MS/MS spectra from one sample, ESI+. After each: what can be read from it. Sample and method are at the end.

MsmsSpectrum(Spectrum="F1", PrecursorMz=553.4391, peakList=[(105.0702, 49.0, "C8H9+"), (107.0865, 33.1, "C8H11+"), (109.1004, 54.3, "C8H13+"), (119.0872, 100.0, "C9H11+"), (121.1024, 78.5, "C9H13+"), (133.1014, 99.8, "C10H13+"), (145.0989, 81.4), (145.1069, 43.9), (147.1166, 87.9, "C11H15+"), (155.0843, 33.8, "C12H11+"), (157.1023, 41.2, "C12H13+"), (159.1159, 69.3, "C12H15+"), (173.1333, 73.1, "C13H17+"), (175.1497, 45.4, "C13H19+"), (177.1635, 72.3, "C13H21+"), (185.1329, 49.3, "C14H17+"), (186.1320, 49.3), (187.1478, 32.6, "C14H19+"), (209.1363, 43.9), (269.2273, 37.0, "C20H29+"), (351.2550, 33.8), (553.4384, 56.6, "C40H57O+ (precursor)")])
Assignment: Ion C40H57O+, likely [M+H]+ of C40H56O; structure open. Elutes at 6.5 min. Collision energy 20.
Possible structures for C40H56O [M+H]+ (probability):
  beta-Cryptoxanthin, CC(C=CC=C(C)C=CC1=C(C)CCCC1(C)C)=CC=CC=C(C)C=CC=C(C)C=CC1=C(C)CC(O)CC1(C)C 30%
  Rubixanthin, CC(C)=CCCC(C)=CC=CC(C)=CC=CC(C)=CC=CC=C(C)C=CC=C(C)C=CC1=C(C)CC(O)CC1(C)C 10%
  beta-carotene 5,6-epoxide, CC(C=CC=C(C)C=CC1=C(C)CCCC1(C)C)=CC=CC=C(C)C=CC=C(C)C=CC12OC1(C)CCCC2(C)C 3%
  other 57%

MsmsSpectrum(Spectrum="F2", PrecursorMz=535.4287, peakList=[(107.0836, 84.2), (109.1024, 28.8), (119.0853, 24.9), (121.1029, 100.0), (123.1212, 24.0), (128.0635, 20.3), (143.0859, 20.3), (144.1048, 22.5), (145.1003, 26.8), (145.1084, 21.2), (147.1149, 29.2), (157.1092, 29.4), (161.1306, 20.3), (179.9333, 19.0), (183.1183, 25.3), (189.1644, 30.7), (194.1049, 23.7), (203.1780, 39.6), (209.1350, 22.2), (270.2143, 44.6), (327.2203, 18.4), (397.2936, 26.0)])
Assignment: Tentative composition C40H55+. This scan alone may not settle the call. Much of the strong signal is not assigned to this ion. Elutes at 7.1 min. Collision energy 20.

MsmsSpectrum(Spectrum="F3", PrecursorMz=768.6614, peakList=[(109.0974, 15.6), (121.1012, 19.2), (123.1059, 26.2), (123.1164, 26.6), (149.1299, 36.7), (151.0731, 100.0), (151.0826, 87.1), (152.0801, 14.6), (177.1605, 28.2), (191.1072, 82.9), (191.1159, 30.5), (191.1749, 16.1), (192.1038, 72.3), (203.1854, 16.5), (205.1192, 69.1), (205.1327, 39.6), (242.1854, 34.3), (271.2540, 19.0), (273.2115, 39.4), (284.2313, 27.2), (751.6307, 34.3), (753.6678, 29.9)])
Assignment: Tentative composition C53H86NO2+. This scan alone may not settle the call. Much of the strong signal is not assigned to this ion. Elutes at 7.2 min. Collision energy 20.

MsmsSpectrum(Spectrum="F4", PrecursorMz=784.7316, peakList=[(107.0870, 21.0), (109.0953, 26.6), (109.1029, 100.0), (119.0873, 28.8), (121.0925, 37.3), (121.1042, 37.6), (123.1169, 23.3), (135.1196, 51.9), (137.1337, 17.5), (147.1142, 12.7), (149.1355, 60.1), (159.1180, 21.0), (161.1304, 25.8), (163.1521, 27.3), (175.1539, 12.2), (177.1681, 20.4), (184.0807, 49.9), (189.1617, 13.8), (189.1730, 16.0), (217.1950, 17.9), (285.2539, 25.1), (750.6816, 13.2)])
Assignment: Low-mass fragments fit 137.1337 C10H17+, 109.1029 C8H13+, 107.0870 C8H11+. No confident formula. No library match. Elutes at 7.5 min. Collision energy 20.

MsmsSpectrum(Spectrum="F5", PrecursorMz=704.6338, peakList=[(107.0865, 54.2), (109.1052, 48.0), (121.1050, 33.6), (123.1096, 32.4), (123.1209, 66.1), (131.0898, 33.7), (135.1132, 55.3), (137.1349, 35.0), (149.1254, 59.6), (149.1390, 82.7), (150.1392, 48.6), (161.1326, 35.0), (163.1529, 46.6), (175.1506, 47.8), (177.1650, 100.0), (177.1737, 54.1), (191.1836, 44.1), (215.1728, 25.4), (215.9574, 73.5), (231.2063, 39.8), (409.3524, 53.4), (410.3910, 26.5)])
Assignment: Tentative composition C48H82NO2+. Much of the strong signal is not assigned to this ion. Elutes at 7.6 min. Collision energy 20.

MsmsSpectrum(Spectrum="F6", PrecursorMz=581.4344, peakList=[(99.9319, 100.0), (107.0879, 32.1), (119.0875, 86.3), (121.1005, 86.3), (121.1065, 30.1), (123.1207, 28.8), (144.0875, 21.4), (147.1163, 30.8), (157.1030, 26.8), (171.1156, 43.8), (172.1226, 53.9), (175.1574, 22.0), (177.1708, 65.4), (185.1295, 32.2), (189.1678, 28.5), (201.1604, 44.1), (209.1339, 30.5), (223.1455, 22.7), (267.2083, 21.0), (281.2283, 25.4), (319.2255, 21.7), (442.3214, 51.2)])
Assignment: Tentative composition C41H57O2+. This scan alone may not settle the call. Much of the strong signal is not assigned to this ion. Elutes at 7.7 min. Collision energy 20.

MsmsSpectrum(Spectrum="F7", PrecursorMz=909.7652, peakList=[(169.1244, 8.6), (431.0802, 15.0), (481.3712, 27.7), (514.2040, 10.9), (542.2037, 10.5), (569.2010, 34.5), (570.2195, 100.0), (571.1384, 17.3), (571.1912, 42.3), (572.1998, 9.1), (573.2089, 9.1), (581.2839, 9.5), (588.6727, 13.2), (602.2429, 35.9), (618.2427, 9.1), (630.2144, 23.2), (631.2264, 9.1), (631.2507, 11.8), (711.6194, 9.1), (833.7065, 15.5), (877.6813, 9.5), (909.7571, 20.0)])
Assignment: Ion formula C57H101N2O6+; adduct and structure open. Another ion of the same compound would help confirm this. Much of the strong signal is not assigned to this ion. Elutes at 7.7 min. Collision energy 20.

MsmsSpectrum(Spectrum="F8", PrecursorMz=749.6246, peakList=[(123.1093, 7.2), (123.1178, 13.7, "C9H15+"), (134.1053, 5.4), (135.1169, 8.7, "C10H15+"), (137.1304, 4.8), (149.1317, 7.5, "C11H17+"), (151.0613, 7.8), (151.0750, 46.9, "C9H11O2+"), (161.1324, 5.6, "C12H17+"), (177.1640, 8.3, "C13H21+"), (191.1731, 17.7), (197.1350, 6.6), (201.1589, 5.2), (203.1786, 6.6, "C15H23+"), (217.1209, 5.9, "C14H17O2+"), (257.1556, 4.6, "C17H21O2+"), (272.1809, 4.5), (435.3226, 5.9, "C30H43O2+"), (440.3510, 4.5), (531.4254, 10.5, "C37H55O2+"), (550.4296, 8.9), (749.6219, 100.0, "C53H81O2+ (precursor)")])
Assignment: Tentative composition C53H81O2+. This scan alone may not settle the call. Elutes at 7.9 min. Collision energy 20.
Possible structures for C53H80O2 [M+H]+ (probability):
  Plastoquinone, CC(C)=CCCC(C)=CCCC(C)=CCCC(C)=CCCC(C)=CCCC(C)=CCCC(C)=CCCC(C)=CCCC(C)=CCC1=CC(=O)C(C)=C(C)C1=O 10%
  CC(C)=CCCC(C)=CCCC(C)=CCCC(C)=CCCC(C)=CCCC=C(C)CCC(C)=CCCC(C)=CCCC(C)=CCC1=CC(=O)C(C)=C(C)C1=O 3%
  Plastochromenol-8, CC(C)=CCCC(C)=CCCC(C)=CCCC(C)=CCCC(C)=CCCC(C)=CCCC(C)=CCCC(C)=CCCC1(C)C=Cc2cc(O)c(C)c(C)c2O1 3%
  other 84%

MsmsSpectrum(Spectrum="F9", PrecursorMz=766.6529, peakList=[(107.0846, 13.4, "C8H11+"), (109.1004, 36.8, "C8H13+"), (121.0999, 28.6, "C9H13+"), (123.1161, 29.1, "C9H15+"), (133.0998, 11.8, "C10H13+"), (135.1152, 29.9, "C10H15+"), (137.1308, 18.4, "C10H17+"), (147.1158, 14.2, "C11H15+"), (149.1314, 40.1, "C11H17+"), (151.0742, 100.0, "C9H11O2+"), (152.0763, 9.2), (161.1321, 13.2, "C12H17+"), (163.1465, 18.5, "C12H19+"), (175.1459, 14.1), (177.1635, 15.6, "C13H21+"), (189.0906, 9.5, "C12H13O2+"), (189.1616, 13.7), (191.1061, 17.0, "C12H15O2+"), (191.1792, 11.6, "C14H23+"), (203.1066, 9.9, "C13H15O2+"), (203.1782, 13.0, "C15H23+"), (229.1221, 8.9, "C15H17O2+")])
Assignment: Ion C53H84NO2+, likely [M+NH4]+ of C53H80O2; structure open. Elutes at 7.9 min. Collision energy 20.
Possible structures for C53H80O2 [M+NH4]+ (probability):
  Plastoquinone, CC(C)=CCCC(C)=CCCC(C)=CCCC(C)=CCCC(C)=CCCC(C)=CCCC(C)=CCCC(C)=CCCC(C)=CCC1=CC(=O)C(C)=C(C)C1=O 46%
  CC(C)=CCCC(C)=CCCC(C)=CCCC(C)=CCCC(C)=CCCC=C(C)CCC(C)=CCCC(C)=CCCC(C)=CCC1=CC(=O)C(C)=C(C)C1=O 4%
  other 50%

MsmsSpectrum(Spectrum="F10", PrecursorMz=768.6591, peakList=[(107.0849, 17.8, "C8H11+"), (109.0996, 40.6, "C8H13+"), (119.0825, 10.9), (121.0988, 35.5), (123.1155, 29.8, "C9H15+"), (135.1154, 27.5, "C10H15+"), (137.1325, 16.6, "C10H17+"), (147.1151, 11.9, "C11H15+"), (149.1317, 35.9, "C11H17+"), (151.0740, 100.0, "C9H11O2+"), (152.0783, 29.5), (161.1315, 14.1, "C12H17+"), (163.1480, 23.8, "C12H19+"), (173.1310, 8.6, "C13H17+"), (177.0867, 9.5), (177.1582, 10.0), (177.1672, 8.6), (189.0880, 10.3), (189.1641, 11.3, "C14H21+"), (191.1039, 15.6), (203.1051, 10.6, "C13H15O2+"), (203.1782, 10.3, "C15H23+")])
Assignment: Ion C53H86NO2+, likely [M+NH4]+ of C53H82O2; structure open. Likely class: Prenol lipids. This scan alone may not settle the call. Elutes at 7.9 min. Collision energy 20.
Possible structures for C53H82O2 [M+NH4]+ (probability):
  plastochromanol 8, CC(C)=CCCC(C)=CCCC(C)=CCCC(C)=CCCC(C)=CCCC(C)=CCCC(C)=CCCC(C)=CCCC1(C)CCc2cc(O)c(C)c(C)c2O1 23%
  plastoquinol-9, CC(C)=CCCC(C)=CCCC(C)=CCCC(C)=CCCC(C)=CCCC(C)=CCCC(C)=CCCC(C)=CCCC(C)=CCc1cc(O)c(C)c(C)c1O 10%
  other 67%

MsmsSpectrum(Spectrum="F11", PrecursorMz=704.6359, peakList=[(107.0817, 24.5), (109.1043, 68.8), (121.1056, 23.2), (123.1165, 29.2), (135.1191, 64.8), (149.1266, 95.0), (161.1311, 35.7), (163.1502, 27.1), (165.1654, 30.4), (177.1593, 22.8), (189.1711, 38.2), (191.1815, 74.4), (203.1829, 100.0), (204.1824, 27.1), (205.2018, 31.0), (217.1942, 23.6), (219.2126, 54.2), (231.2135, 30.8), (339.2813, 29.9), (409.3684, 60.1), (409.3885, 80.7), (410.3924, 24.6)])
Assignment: Tentative composition C48H82NO2+. Much of the strong signal is not assigned to this ion. Elutes at 8.7 min. Collision energy 20.

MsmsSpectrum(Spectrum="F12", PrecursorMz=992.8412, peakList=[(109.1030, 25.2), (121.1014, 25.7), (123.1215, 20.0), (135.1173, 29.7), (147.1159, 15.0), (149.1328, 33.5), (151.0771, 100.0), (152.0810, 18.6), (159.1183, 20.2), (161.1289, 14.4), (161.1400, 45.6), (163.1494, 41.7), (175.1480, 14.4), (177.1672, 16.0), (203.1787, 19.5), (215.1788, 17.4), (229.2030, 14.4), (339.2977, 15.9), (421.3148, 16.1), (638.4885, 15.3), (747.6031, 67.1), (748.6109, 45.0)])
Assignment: Low-mass fragments fit 163.1494 C12H19+, 161.1400 C6H17N4O+, 149.1328 C11H17+, 135.1173 C10H15+. No confident formula. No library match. Elutes at 9.3 min. Collision energy 20.

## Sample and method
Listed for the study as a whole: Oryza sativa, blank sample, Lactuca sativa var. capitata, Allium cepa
Acquired on: Waters Xevo G2 Q-Tof
This injection: organism: Cucumis melo var. cantalupo; growth med: soil (promix and vermiculite); cultivar: Panna; tissue: leaf, stem
Study: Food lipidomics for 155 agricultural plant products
